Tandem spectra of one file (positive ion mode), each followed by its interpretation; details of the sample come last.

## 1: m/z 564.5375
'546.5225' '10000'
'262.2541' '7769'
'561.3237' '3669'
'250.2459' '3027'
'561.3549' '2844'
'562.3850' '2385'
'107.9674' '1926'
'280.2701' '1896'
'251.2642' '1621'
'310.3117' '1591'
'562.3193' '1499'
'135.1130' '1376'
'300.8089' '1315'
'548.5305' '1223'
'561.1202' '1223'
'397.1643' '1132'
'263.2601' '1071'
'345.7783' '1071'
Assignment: Ion formula probably C36H70NO3+. Some main peaks are unassigned, so the spectrum may be mixed. tR 12.5 min.

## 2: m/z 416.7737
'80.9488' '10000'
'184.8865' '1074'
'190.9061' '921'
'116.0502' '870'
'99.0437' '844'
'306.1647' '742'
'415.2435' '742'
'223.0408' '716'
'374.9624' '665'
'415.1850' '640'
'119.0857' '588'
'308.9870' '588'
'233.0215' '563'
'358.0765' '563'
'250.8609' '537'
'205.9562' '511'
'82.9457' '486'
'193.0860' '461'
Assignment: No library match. Formula: undetermined. Fragments with one fitting formula: 119.0857 C9H11+, 116.0502 C8H6N+. tR 12.8 min.

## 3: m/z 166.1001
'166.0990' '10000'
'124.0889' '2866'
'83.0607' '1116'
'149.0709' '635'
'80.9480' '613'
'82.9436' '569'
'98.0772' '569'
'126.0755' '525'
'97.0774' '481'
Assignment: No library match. Formula: undetermined. Mass differences fit C2H2O to 124.0889. tR 13.3 min.

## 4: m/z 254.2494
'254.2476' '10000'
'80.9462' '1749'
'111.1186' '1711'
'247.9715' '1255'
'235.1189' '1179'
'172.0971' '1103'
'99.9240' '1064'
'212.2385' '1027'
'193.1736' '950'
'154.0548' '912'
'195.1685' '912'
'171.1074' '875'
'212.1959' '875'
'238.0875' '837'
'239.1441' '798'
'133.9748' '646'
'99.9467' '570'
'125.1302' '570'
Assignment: Ion formula probably C16H32NO+. A better scan would help confirm this. tR 13.5 min.

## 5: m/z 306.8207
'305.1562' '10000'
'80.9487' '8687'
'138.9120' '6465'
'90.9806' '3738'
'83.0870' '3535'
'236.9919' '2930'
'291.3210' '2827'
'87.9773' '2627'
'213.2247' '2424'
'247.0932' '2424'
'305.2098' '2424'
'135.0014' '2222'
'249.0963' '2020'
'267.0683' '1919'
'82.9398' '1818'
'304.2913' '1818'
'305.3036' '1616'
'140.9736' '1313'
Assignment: Reads as inorganic or metal-containing ion. A better scan would help confirm this. (p = 0.59). tR 13.6 min.

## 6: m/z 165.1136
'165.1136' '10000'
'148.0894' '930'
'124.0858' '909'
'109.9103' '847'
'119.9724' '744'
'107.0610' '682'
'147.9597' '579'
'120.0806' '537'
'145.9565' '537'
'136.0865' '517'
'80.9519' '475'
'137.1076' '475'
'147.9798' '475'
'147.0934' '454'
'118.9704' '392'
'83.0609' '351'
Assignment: Ion formula probably C8H13N4+. tR 13.8 min.

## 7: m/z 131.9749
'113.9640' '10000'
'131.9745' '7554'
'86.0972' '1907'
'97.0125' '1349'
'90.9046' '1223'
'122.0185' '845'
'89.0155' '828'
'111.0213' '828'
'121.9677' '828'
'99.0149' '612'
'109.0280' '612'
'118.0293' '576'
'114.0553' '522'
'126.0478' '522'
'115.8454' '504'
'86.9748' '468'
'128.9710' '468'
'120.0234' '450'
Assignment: Reads as inorganic or metal-containing ion. (p = 0.80). tR 14.9 min.

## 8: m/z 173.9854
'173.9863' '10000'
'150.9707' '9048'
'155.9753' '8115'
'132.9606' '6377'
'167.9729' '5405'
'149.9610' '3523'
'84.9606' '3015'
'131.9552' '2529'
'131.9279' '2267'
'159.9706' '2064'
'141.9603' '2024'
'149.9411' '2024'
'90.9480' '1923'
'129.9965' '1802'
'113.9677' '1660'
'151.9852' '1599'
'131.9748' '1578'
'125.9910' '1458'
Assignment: Reads as inorganic or metal-containing ion. (p = 0.80). tR 14.9 min.

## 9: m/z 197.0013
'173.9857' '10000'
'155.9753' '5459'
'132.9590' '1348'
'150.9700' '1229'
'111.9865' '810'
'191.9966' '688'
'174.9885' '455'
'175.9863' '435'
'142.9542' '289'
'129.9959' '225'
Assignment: Reads as inorganic or metal-containing ion. (p = 0.80). tR 14.9 min.

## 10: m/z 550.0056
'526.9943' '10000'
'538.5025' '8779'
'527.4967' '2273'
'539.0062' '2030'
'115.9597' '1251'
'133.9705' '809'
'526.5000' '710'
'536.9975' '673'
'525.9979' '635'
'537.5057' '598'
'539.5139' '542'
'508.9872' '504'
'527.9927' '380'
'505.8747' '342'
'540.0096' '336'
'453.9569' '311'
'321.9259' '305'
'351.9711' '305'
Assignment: Reads as inorganic or metal-containing ion. A better scan would help confirm this. (p = 0.58). tR 15.0 min.

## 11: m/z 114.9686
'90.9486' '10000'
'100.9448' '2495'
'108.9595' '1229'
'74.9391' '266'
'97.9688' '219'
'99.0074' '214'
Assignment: Reads as inorganic or metal-containing ion. (p = 0.80). tR 15.0 min.

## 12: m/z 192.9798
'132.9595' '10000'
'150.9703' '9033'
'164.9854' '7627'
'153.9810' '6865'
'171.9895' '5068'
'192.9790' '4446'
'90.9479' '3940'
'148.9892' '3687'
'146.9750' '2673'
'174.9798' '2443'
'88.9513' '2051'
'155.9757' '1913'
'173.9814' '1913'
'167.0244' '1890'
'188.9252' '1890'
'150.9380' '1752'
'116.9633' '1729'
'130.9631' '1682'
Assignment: Reads as inorganic or metal-containing ion. A better scan would help confirm this. (p = 0.78). tR 15.0 min.

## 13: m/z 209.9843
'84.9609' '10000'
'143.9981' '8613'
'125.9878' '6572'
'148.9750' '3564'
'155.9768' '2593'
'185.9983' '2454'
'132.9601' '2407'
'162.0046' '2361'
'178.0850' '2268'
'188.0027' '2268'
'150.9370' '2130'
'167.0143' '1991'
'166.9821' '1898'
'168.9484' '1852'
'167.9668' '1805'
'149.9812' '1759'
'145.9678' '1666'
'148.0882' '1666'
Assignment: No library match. Formula: undetermined. Mass differences fit CH2O2 + H2O to 145.9678. tR 15.0 min.

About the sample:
Organism or sample type: Mus musculus
Instrument: maXis
Preparation in this study: Tissue and fecal extracts in solvent, with extraction solvent blanks, pooled QC and dilution series; LC-MS on a maXis QTOF.
Dataset: CalTech murine model autism study
